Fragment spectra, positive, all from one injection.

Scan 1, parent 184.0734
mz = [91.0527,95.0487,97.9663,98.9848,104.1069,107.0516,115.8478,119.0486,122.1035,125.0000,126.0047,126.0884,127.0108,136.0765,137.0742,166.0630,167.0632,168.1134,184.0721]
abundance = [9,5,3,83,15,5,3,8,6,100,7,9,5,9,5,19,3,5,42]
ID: Likely Phosphocholine, C[N+](C)(C)CCOP(=O)([O-])O (C5H15NO4P, [M]+). Estimated probability 0.89. tR 22 s.
Peaks:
- 98.9848 = H4O4P+ (loss of C5H11N)
- 104.1069 = C5H14NO+ choline
- 125.0000 = C2H6O4P+ (loss of C3H9N)
- 166.0630 = C5H13NO3P+ (loss of H2O)
- 184.0721 = precursor
Chance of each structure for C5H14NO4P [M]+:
- Phosphocholine, C[N+](C)(C)CCOP(=O)([O-])O, p=89%
- none of these, p=11%

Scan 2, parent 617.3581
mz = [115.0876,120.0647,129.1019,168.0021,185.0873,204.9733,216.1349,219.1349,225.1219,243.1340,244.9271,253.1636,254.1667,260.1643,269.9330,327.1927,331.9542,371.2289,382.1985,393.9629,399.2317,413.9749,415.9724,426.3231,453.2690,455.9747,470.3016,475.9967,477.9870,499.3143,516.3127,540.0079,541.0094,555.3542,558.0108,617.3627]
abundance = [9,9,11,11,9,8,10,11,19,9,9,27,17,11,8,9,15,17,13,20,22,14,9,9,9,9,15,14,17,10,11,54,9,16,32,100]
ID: Tentative composition C26H49N8O9+. This scan alone may not settle the call. Estimated probability 0.63. tR 192 s.
Peaks:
- 115.0876 = C5H11N2O+
- 120.0647 = C4H10NO3+
- 204.9733 = C4HN2O8+
- 254.1667 = C18H22O+•
- 260.1643 = C16H22NO2+
- 516.3127 = C22H42N7O7+
- 617.3627 = precursor

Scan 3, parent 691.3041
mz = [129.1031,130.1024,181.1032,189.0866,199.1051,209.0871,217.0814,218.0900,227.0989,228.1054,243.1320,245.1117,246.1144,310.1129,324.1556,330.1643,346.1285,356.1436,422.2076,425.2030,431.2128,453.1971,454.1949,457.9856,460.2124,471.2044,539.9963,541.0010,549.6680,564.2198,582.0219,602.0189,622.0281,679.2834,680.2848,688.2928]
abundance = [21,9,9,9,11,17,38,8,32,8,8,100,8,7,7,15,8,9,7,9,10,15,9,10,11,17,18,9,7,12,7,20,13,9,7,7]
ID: Unknown. tR 205 s.

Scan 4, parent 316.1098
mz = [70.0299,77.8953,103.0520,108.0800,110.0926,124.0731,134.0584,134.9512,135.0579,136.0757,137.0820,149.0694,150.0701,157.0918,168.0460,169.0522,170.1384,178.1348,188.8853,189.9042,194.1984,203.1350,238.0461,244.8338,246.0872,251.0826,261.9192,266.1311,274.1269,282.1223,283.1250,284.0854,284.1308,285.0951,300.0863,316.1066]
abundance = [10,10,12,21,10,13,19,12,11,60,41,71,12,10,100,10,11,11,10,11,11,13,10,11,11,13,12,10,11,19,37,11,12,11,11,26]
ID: C16H18N3O2S+; most likely C16H17N3O2S as [M+H]+. No structure assigned. tR 211 s.

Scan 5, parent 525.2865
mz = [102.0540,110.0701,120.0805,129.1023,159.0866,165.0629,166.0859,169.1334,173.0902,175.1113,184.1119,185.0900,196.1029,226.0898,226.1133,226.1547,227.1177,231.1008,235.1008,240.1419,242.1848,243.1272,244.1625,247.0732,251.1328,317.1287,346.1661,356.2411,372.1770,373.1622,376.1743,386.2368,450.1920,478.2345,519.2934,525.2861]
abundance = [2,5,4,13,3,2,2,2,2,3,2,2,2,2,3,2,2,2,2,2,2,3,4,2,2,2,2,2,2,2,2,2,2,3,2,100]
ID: Small ions: 120.0805 C8H10N+, 102.0540 C4H8NO2+. Commonly read as 120.0805 (phenylalanine immonium), though other structures fit. tR 221 s.

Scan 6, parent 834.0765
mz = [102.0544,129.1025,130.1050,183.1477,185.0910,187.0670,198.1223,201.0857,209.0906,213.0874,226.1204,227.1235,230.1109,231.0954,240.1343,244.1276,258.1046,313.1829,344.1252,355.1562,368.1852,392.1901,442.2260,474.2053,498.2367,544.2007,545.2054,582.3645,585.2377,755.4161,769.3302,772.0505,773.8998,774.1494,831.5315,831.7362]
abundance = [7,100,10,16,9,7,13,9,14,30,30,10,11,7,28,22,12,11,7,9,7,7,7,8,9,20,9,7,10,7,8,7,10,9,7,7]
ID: Small ions: 102.0544 C4H8NO2+. tR 222 s.

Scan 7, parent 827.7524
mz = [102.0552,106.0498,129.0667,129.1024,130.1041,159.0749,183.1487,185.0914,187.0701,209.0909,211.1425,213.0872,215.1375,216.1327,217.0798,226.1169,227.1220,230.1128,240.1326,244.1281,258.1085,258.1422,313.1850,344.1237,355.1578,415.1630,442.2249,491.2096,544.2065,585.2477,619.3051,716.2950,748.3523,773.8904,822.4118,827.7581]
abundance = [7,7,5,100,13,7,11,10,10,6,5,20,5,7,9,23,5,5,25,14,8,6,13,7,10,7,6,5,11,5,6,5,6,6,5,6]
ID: Small ions: 106.0498 C3H8NO3+, 102.0552 C4H8NO2+. tR 227 s.

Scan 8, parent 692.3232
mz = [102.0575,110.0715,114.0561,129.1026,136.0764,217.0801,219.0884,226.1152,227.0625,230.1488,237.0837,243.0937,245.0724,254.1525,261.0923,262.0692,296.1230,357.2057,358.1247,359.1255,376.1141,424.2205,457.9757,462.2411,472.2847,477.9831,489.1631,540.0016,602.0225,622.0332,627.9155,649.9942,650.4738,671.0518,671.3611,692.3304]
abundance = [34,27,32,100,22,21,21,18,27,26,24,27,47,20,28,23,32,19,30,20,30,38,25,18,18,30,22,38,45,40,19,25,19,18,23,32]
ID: Small ions: 136.0764 C8H10NO+. Commonly read as 136.0764 (tyrosine immonium), though other structures fit. tR 233 s.

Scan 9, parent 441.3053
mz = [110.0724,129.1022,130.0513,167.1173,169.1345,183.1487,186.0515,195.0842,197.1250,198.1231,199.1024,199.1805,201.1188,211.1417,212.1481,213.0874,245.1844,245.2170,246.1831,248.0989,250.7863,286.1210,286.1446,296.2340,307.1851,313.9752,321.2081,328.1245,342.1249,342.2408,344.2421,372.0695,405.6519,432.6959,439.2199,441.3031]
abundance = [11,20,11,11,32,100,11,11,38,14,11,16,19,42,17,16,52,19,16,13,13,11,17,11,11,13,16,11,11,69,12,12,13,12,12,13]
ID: Tentative composition C22H41N4O5+. Estimated probability 0.52. tR 256 s.
Peaks:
- 130.0513 = C8H6N2+•
- 167.1173 = C9H15N2O+
- 169.1345 = C9H17N2O+
- 183.1487 = C10H19N2O+
- 186.0515 = C6H8N3O4+
- 197.1250 = C5H17N4O4+
- 198.1231 = C9H16N3O2+
- 199.1024 = C4H15N4O5+
- 199.1805 = C11H23N2O+
- 213.0874 = C9H13N2O4+
- 245.1844 = C12H25N2O3+
- 344.2421 = C18H34NO5+ (loss of C4H7N3)
- 441.3031 = precursor

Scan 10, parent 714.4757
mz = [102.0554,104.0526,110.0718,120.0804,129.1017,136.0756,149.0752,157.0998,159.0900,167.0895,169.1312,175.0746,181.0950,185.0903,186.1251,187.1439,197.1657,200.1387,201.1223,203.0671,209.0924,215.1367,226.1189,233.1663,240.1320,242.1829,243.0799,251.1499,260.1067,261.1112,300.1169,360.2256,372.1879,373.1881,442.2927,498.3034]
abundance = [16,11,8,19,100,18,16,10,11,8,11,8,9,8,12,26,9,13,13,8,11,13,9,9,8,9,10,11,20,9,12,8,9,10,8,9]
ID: Small ions: 120.0804 C8H10N+, 102.0554 C4H8NO2+. Commonly read as 120.0804 (phenylalanine immonium), though other structures fit. tR 323 s.

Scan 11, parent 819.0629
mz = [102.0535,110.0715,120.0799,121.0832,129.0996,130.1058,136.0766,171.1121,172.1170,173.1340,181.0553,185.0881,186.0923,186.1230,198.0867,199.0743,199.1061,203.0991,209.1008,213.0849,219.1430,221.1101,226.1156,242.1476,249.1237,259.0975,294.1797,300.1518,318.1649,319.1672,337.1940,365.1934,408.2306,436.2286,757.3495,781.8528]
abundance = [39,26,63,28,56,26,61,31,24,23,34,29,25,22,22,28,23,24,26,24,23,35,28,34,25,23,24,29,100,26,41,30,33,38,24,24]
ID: Small ions: 136.0766 C8H10NO+, 102.0535 C4H8NO2+. Commonly read as 136.0766 (tyrosine immonium), though other structures fit. tR 354 s.

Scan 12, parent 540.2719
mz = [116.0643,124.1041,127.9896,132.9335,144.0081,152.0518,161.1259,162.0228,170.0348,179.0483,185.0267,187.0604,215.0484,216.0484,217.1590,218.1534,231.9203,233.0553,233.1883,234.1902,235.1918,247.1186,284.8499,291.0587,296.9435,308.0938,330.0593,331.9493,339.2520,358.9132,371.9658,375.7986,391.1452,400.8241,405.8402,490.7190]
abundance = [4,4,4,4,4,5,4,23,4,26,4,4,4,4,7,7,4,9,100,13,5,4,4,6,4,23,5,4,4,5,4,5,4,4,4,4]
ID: Tentative composition C26H42N3O7S+. Class: Carboxylic acids and derivatives. Estimated probability 0.54. tR 382 s.
Peaks:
- 152.0518 = C8H10NS+
- 162.0228 = C5H8NO3S+
- 217.1590 = C15H21O+
- 218.1534 = C14H20NO+
- 233.0553 = C11H9N2O4+
- 233.1883 = C16H25O+
- 308.0938 = C15H18NO4S+
- 339.2520 = C20H35O4+

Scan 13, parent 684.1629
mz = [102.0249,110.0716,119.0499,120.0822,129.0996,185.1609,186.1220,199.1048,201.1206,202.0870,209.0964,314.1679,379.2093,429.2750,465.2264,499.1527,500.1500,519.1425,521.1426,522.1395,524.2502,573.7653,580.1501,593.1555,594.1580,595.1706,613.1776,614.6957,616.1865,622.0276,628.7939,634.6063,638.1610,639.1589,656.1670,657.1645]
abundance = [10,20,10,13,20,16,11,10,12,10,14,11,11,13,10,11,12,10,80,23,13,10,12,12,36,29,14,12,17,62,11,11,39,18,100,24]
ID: Losses from the precursor: CO to 656.1670, CH2O2 to 638.1610. tR 438 s.

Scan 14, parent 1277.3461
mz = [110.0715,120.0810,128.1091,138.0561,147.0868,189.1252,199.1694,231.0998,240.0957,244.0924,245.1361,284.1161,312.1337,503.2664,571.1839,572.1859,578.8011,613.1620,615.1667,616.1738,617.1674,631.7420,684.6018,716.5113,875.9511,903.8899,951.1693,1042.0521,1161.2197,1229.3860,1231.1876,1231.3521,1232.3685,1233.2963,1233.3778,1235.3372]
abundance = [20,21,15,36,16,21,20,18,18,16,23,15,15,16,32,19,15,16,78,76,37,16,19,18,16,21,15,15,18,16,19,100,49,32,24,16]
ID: Losses from the precursor: C2H2O to 1235.3372. Small ions: 120.0810 C8H10N+. Commonly read as 120.0810 (phenylalanine immonium), though other structures fit. tR 441 s.

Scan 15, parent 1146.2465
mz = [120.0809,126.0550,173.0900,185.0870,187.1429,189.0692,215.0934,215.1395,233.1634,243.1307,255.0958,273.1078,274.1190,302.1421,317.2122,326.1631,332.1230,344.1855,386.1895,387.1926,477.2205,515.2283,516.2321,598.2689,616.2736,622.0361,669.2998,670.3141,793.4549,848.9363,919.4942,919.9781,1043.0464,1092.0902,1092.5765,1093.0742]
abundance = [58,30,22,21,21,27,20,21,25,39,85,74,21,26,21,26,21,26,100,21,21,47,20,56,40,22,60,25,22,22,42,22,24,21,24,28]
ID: Small ions: 120.0809 C8H10N+. Commonly read as 120.0809 (phenylalanine immonium), though other structures fit. tR 480 s.

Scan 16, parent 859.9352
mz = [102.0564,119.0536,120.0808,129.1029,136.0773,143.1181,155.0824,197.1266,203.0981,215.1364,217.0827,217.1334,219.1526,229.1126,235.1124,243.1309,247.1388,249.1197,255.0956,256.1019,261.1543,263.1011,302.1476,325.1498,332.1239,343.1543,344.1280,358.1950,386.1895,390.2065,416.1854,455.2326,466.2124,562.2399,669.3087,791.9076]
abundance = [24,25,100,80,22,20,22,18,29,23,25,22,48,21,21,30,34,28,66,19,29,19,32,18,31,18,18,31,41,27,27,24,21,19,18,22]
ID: Small ions: 120.0808 C8H10N+. Commonly read as 120.0808 (phenylalanine immonium), though other structures fit. tR 487 s.

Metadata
Source: Homo sapiens
Instrument: maXis
Material: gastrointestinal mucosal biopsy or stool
Method: aqueous extract, maXis
Study: Human dataset
Keywords: Human, Gastrointestinal tract
